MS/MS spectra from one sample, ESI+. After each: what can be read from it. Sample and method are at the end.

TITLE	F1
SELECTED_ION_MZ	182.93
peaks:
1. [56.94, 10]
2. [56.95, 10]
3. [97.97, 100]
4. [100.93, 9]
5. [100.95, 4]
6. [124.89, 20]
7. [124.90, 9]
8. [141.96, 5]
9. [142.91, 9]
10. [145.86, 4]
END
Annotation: Likely inorganic or metal-containing ion. Estimated probability 0.80. Elutes at 17.5 min.

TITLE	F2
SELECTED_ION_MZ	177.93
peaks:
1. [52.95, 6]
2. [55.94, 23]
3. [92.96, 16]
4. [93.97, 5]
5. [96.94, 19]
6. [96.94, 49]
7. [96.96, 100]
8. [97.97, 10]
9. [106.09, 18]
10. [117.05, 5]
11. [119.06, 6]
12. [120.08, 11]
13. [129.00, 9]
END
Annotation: Likely inorganic or metal-containing ion. Estimated probability 0.65. Elutes at 16.7 min.

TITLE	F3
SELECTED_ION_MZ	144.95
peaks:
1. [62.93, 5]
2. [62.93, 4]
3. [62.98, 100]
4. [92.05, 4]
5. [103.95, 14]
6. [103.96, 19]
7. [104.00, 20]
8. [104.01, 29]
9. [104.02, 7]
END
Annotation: Likely inorganic or metal-containing ion. Estimated probability 0.80. Elutes at 16.6 min.

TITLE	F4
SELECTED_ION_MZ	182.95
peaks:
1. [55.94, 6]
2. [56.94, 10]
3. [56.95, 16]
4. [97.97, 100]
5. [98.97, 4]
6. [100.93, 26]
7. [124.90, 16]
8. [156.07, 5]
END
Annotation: Likely inorganic or metal-containing ion. Estimated probability 0.80. Elutes at 19.1 min.

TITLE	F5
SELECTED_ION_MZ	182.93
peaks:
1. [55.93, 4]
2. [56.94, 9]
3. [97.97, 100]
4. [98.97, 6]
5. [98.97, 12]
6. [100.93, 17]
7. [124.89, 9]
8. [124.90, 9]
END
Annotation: Likely inorganic or metal-containing ion. Estimated probability 0.80. Elutes at 18.0 min.

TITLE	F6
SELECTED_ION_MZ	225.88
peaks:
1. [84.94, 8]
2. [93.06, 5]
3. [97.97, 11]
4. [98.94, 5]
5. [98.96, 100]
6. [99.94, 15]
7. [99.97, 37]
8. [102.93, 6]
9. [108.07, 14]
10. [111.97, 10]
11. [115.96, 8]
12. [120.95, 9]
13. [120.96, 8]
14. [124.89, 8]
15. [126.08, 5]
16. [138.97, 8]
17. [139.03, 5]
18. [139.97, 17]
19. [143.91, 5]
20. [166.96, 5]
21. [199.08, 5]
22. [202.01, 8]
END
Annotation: Likely inorganic or metal-containing ion. Estimated probability 0.65. Elutes at 16.7 min.

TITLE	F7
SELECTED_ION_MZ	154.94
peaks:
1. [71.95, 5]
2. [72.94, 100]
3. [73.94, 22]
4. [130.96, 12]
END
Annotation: Likely inorganic or metal-containing ion. Estimated probability 0.65. Elutes at 16.7 min.

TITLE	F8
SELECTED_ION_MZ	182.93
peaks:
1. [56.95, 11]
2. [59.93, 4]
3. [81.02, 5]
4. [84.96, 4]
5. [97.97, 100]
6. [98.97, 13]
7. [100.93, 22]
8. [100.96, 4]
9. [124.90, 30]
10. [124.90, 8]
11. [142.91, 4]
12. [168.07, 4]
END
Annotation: Likely inorganic or metal-containing ion. Estimated probability 0.80. Elutes at 16.9 min.

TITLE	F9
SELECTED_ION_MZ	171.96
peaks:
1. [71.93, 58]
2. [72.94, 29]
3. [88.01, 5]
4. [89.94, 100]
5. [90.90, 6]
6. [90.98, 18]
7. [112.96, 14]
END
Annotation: Likely inorganic or metal-containing ion. Estimated probability 0.80. Elutes at 16.7 min.

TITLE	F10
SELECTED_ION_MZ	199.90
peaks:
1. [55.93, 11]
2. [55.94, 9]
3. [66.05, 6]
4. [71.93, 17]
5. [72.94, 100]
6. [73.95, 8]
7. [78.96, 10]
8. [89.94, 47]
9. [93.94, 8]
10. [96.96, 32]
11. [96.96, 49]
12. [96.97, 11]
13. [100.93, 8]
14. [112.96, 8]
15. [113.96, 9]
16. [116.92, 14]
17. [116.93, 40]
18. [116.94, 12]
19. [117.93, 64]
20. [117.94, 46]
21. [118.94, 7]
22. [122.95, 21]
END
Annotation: Likely inorganic or metal-containing ion. Estimated probability 0.80. Elutes at 16.8 min.

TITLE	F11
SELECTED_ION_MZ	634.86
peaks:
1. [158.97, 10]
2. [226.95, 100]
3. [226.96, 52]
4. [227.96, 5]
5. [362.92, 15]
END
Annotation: Likely inorganic or metal-containing ion. Estimated probability 0.80. Elutes at 16.5 min.

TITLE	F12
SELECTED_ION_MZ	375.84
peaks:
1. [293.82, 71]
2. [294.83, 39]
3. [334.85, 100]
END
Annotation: Likely inorganic or metal-containing ion. Estimated probability 0.80. Elutes at 16.6 min.

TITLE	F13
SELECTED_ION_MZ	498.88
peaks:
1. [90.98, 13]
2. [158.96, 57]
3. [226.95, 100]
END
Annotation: Likely inorganic or metal-containing ion. Estimated probability 0.80. Elutes at 16.5 min.

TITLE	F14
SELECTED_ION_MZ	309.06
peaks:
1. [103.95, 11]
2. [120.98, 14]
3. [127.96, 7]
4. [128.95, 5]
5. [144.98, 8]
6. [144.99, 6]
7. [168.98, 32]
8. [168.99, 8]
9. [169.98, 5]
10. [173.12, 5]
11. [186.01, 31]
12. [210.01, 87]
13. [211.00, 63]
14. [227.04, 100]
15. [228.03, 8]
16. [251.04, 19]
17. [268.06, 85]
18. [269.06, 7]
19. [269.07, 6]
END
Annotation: Likely inorganic or metal-containing ion. This scan alone may not settle the call. Estimated probability 0.70. Elutes at 16.6 min.

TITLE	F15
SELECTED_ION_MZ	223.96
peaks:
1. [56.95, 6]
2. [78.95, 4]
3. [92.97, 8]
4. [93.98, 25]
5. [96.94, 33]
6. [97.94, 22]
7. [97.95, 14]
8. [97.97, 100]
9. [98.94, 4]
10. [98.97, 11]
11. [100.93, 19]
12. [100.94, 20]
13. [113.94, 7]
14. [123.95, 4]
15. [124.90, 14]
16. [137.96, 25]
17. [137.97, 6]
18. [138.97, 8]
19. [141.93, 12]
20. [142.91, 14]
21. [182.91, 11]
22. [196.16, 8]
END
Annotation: Likely inorganic or metal-containing ion. Estimated probability 0.65. Elutes at 16.8 min.

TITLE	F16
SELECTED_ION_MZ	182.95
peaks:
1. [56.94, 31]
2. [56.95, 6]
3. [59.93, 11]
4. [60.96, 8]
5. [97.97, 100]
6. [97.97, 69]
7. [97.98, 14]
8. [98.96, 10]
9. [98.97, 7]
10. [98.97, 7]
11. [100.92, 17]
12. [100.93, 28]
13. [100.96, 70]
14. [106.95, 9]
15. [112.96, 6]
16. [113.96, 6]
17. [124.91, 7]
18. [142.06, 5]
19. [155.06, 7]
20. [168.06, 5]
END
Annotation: Likely inorganic or metal-containing ion. Estimated probability 0.80. Elutes at 16.6 min.

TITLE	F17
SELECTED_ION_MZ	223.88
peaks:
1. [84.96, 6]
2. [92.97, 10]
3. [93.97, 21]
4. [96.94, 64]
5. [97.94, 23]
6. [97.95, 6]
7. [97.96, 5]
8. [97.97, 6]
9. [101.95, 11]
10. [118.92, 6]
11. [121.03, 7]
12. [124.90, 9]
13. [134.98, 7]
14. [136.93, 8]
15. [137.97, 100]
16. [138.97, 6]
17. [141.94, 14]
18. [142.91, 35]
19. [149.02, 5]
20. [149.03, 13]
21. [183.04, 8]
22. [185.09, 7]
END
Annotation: Likely inorganic or metal-containing ion. Estimated probability 0.65. Elutes at 17.6 min.

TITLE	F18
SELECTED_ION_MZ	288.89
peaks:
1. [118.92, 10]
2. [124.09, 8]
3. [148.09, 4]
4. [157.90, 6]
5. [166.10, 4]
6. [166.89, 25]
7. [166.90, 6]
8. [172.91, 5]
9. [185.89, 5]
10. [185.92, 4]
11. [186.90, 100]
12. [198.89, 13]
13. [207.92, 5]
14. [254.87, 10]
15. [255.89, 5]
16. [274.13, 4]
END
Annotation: Likely inorganic or metal-containing ion. Estimated probability 0.65. Elutes at 16.6 min.

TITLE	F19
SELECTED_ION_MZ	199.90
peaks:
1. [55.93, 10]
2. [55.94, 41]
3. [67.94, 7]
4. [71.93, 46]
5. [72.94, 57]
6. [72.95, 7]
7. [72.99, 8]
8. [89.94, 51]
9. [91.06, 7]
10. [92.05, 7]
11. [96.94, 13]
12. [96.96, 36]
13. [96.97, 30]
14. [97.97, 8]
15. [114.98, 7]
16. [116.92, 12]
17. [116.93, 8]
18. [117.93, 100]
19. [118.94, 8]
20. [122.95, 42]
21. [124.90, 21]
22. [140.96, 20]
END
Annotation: Likely inorganic or metal-containing ion. Estimated probability 0.80. Elutes at 17.0 min.

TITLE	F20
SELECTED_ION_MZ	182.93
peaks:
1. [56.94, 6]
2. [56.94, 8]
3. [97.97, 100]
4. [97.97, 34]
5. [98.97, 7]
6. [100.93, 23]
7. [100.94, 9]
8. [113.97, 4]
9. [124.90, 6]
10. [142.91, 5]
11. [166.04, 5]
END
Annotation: Likely inorganic or metal-containing ion. Estimated probability 0.80. Elutes at 18.3 min.

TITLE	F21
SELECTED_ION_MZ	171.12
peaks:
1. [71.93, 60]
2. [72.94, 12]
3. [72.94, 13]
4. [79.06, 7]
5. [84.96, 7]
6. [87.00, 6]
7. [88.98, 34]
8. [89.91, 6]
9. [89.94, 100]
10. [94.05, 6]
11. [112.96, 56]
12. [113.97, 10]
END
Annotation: Likely inorganic or metal-containing ion. Estimated probability 0.80. Elutes at 17.6 min.

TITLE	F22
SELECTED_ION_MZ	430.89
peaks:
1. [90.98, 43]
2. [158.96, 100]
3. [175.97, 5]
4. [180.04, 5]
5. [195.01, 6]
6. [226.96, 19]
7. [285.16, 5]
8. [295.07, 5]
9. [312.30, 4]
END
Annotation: Probably not a sample metabolite as such: salt cluster ion, C3H6O11S2F3Na4+. Estimated probability 0.92. Elutes at 16.5 min.

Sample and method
Source given for the study: cover crops
Preparation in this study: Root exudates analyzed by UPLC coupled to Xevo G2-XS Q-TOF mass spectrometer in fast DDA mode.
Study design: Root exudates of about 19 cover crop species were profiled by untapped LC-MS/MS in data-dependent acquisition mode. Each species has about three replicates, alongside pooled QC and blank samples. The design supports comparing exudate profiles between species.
Material: root exudate
Project: CoverCrop RootExudates LCMS/MS DDA
MassIVE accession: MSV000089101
